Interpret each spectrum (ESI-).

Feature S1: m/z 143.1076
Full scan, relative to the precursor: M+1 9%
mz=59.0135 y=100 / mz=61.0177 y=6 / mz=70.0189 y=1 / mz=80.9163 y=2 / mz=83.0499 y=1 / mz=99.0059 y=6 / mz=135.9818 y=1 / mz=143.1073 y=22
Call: Ion C8H15O2-, likely [M-H]- of C8H16O2; structure open. RT 466 s. CE 35.
Structure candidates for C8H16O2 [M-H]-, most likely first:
octanoate, CCCCCCCC(=O)O (27%)
Hexyl acetate, CCCCCCOC(C)=O (6%)
other (67%)

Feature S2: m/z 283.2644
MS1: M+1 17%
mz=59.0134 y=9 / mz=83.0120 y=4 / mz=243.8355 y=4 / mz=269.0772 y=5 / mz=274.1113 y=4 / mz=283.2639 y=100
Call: Composition C18H35O2-; not identified further. RT 466 s. CE 35.

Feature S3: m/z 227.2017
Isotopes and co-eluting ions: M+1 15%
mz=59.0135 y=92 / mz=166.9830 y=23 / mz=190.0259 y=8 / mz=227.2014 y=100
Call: Ion C14H27O2-, likely [M-H]- of C14H28O2; structure open. RT 466 s. CE 35.
Structure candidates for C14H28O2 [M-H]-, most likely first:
Dodecyl acetate, CCCCCCCCCCCCOC(C)=O (25%)
dodecan-6-yl acetate, CCCCCCC(CCCCC)OC(C)=O (4%)
10-methylundecyl acetate, CC(=O)OCCCCCCCCCC(C)C (3%)
other (68%)

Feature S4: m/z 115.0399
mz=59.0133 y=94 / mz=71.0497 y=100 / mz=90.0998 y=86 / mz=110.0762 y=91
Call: Losses from the precursor: CO2 to 71.0497. Ion C5H7O3-, likely [M-H]- of C5H8O3; structure open. The spectrum may be mixed. RT 467 s. CE 35.
Structure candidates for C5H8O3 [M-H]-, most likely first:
5-oxopentanoate, O=CCCCC(=O)O (25%)
3-Oxopentanoic acid, CCC(=O)CC(=O)O (8%)
alpha-Ketoisovaleric acid, CC(C)C(=O)C(=O)O (4%)
other (63%)

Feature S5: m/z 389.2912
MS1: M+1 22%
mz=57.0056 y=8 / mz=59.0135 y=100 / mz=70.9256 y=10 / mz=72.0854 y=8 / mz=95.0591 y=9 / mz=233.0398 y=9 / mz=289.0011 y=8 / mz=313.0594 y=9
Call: Tentative composition C21H41O6-. RT 467 s. CE 35.

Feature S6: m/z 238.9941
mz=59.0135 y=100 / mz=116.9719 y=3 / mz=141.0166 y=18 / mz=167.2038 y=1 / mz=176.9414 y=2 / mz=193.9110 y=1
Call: Losses from the precursor: H3PO4 to 141.0166. Reads as salt cluster ion (C4H9O8PNa-). RT 467 s. CE 35.

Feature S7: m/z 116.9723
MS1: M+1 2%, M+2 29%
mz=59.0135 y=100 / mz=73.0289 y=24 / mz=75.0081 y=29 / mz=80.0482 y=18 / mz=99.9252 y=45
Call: No formula scored well. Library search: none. RT 468 s. CE 35.

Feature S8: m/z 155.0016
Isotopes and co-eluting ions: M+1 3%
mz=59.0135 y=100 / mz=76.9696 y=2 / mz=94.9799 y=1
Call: Tentative composition C3H7O5S-. This spectrum alone may not be enough to confirm it. RT 468 s. CE 35.
Structure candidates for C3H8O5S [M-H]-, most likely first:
LLQ, O=S(=O)(O)CC(O)CO (45%)
2,2-dihydroxypropane-1-sulfonic acid, CC(O)(O)CS(=O)(=O)O (3%)
other (52%)

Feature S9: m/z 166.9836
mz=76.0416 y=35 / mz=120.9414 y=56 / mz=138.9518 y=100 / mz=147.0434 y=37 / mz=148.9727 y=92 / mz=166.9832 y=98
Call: Likely inorganic or metal-containing ion. RT 468 s. CE 35.

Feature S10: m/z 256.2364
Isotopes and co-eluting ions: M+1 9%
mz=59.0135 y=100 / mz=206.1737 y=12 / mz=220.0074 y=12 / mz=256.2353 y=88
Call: Ion C16H31O2-, likely [M-H]- of C16H32O2; structure open. Likely class: Fatty Acyls. What was isolated is the M+1 isotope of that ion. RT 469 s. CE 35.

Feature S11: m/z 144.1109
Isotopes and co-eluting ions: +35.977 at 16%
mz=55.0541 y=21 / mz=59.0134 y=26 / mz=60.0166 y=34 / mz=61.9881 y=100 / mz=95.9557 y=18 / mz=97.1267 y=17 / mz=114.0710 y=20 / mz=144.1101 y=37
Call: Tentative composition C8H15O2-. What was isolated is the M+1 isotope of that ion. RT 469 s. CE 35.

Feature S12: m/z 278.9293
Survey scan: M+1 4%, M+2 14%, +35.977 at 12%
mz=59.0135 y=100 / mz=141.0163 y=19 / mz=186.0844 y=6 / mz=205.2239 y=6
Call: Reads as salt cluster ion (C4H6O8ClNaK-). RT 469 s. CE 35.

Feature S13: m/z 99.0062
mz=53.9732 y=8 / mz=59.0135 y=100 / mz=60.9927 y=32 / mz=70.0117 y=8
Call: Reads as salt cluster ion (C2H4O3Na-). A better scan would help confirm this. RT 470 s. CE 35.

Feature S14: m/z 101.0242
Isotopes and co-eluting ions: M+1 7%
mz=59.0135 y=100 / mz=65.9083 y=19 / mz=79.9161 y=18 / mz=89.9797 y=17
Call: Losses from the precursor: C2H2O to 59.0135. Composition C4H5O3-; not identified further. A better scan would help confirm this. RT 470 s. CE 35.

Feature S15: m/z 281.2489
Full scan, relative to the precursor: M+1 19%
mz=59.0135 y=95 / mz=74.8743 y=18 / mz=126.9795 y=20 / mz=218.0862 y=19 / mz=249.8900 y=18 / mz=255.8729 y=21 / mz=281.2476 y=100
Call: Tentative composition C18H33O2-. RT 470 s. CE 35.

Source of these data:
Organism or sample type: Vibrio cholerae
Mass spectrometer: Thermo Fusion Orbitrap
Study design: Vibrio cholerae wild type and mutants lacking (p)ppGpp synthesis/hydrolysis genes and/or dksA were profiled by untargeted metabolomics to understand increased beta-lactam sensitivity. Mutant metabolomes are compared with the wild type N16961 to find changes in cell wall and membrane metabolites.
Method: hilic neg
Material: bacterial cells
Strain: N16961 background
Sample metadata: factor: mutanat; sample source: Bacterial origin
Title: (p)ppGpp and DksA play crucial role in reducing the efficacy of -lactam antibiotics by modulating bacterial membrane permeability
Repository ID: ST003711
